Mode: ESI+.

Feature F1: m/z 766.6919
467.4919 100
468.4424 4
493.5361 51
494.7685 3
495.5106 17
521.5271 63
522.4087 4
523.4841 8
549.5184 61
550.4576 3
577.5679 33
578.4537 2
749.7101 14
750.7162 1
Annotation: The ion is C47H92NO6+. A better scan would help confirm this. RT = 26.6 min

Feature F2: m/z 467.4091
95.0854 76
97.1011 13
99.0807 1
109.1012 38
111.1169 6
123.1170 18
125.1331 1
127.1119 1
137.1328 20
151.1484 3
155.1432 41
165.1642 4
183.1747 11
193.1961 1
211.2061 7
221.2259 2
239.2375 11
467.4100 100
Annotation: Best ion formula, uncertain: C29H55O4+. (p = 0.66). RT = 26.6 min.
Fragment ions: 467.4100 = C29H55O4+ (precursor); 239.2375 = C16H31O+; 211.2061 = C14H27O+; 183.1747 = C12H23O+; 165.1642 = C12H21+; 155.1432 = C10H19O+; 137.1328 = C10H17+; 123.1170 = C9H15+; 111.1169 = C8H15+; 109.1012 = C8H13+; 97.1011 = C7H13+; 95.0854 = C7H11+

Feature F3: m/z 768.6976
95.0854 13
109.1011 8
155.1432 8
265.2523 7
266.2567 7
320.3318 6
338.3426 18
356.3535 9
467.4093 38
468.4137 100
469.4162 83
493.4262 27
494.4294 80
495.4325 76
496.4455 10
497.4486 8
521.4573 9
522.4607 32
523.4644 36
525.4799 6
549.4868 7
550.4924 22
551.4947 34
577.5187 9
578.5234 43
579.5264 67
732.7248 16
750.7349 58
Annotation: Best ion formula, uncertain: C47H92NO6+. What was isolated is the M+2 isotope of that ion. RT = 26.7 min

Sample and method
Organism: Homo sapiens
MS platform: LTQ Velos ETD
Sample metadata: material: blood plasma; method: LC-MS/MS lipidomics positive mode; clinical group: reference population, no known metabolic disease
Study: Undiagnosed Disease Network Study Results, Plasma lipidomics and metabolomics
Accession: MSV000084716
